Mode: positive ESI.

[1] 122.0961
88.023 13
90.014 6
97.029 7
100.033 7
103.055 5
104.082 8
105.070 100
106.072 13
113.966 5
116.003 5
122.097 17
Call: Ion formula C8H12N+; adduct and structure open. A better scan would help confirm this. RT = 4.6 min.
Peak formulas, by exact mass: 122.097: C8H12N+ (precursor) | 105.070: C8H9+

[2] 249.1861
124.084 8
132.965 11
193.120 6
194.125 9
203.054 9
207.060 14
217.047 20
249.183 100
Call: Ion formula C16H25O2+; adduct and structure open. A better scan would help confirm this. RT = 4.7 min

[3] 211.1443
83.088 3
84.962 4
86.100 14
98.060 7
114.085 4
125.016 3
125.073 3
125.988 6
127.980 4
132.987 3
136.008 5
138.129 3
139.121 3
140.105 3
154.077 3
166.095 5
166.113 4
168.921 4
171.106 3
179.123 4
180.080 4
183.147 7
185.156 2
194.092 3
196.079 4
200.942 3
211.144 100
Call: Ion formula probably C11H19N2O2+. RT = 4.9 min

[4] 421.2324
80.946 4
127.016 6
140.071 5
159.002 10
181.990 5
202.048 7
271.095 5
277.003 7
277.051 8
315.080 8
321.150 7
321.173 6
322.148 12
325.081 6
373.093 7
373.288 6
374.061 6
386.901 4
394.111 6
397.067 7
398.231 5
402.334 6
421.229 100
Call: Ion formula C18H39NaO7P+; adduct and structure open. A better scan would help confirm this. RT = 4.9 min

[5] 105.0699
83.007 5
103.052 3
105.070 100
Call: Ion formula C8H9+; adduct and structure open. A better scan would help confirm this. RT = 4.9 min

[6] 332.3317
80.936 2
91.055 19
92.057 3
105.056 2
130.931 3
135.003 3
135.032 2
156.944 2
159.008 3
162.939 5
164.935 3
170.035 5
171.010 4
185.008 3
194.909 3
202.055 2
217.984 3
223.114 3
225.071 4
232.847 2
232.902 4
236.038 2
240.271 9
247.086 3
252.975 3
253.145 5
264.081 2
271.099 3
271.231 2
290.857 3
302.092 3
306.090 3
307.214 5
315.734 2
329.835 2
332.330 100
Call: Tentatively Benzyl-dimethyl-tetradecylammonium, CCCCCCCCCCCCCC[N+](C)(C)Cc1ccccc1 or a related isomer (C23H42N, [M]+). RT = 4.9 min

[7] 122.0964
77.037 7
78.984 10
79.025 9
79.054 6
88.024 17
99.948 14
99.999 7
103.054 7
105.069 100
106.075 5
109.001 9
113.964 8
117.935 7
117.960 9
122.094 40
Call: Ion formula C8H12N+; adduct and structure open. A better scan would help confirm this. RT = 5.0 min.
Peak formulas, by exact mass: 105.069: C8H9+ | 79.054: C6H7+

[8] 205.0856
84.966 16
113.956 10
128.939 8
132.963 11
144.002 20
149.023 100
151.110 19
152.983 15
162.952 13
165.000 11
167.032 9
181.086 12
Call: Ion formula probably C12H13O3+. RT = 5.1 min

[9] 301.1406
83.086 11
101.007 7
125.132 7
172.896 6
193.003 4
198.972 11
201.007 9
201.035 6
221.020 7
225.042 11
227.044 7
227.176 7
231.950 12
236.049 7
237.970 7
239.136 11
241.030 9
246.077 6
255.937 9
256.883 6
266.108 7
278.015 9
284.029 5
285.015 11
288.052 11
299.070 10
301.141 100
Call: Ion formula probably C16H22NaO4+. A better scan would help confirm this. RT = 5.1 min

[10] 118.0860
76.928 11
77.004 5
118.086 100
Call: Ion formula C5H12NO2+; adduct and structure open. A better scan would help confirm this. RT = 5.2 min

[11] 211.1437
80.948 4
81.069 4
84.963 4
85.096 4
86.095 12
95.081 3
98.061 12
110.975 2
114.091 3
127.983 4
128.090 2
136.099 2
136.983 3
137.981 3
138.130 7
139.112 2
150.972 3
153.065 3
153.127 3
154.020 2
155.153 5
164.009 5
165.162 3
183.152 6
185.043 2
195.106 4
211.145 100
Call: Ion formula C11H19N2O2+; adduct and structure open. RT = 5.4 min

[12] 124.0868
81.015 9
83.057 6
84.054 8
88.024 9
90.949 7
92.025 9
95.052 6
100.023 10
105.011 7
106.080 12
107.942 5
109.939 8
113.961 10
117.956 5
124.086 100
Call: Ion formula C6H10N3+; adduct and structure open. A better scan would help confirm this. RT = 5.6 min

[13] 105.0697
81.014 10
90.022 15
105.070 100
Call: Ion formula C8H9+; adduct and structure open. A better scan would help confirm this. RT = 5.8 min

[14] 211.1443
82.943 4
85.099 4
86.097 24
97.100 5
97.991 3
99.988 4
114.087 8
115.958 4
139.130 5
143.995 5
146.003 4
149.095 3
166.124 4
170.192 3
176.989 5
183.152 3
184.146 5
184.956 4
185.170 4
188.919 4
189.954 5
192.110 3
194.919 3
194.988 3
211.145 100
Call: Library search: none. No confident formula. Small ions: 97.100 C7H13+, 86.097 C5H12N+. RT = 5.9 min

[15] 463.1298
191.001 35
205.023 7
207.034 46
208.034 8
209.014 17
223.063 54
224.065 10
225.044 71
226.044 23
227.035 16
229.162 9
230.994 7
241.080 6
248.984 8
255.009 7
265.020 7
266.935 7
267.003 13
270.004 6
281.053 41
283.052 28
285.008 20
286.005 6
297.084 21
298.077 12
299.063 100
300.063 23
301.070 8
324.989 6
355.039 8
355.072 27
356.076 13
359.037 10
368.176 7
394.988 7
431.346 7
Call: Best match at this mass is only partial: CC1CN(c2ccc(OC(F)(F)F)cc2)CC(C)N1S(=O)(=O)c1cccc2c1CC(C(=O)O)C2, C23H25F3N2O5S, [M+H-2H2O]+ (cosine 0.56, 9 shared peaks). No confident formula. RT = 5.9 min

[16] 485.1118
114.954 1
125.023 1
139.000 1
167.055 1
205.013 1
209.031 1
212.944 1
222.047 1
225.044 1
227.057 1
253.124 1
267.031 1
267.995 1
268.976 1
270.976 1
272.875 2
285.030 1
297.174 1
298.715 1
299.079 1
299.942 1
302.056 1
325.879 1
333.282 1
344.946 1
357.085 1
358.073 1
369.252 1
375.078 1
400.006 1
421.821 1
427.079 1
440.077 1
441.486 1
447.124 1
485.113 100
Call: Ion formula probably C23H21F3N2NaO3S+. Another ion of the same compound would help confirm this. RT = 6.0 min.
Peak formulas, by exact mass: 485.113: C23H21F3N2NaO3S+ (precursor) | 440.077: C21H16F3N2NaO2S+• | 427.079: C21H17F3NNaO2S+• | 400.006: C17H8F3N2NaO3S+• | 358.073: C16H15F3NO3S+ | 227.057: C14H8N2Na+

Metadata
Acquired on: maXis
Study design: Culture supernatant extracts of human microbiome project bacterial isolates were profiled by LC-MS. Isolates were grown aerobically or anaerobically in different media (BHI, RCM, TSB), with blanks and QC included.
This injection: run type: blank; method: C18 reverse phase, positive ESI, maXis Impact HD
Study: HMP cultures full set
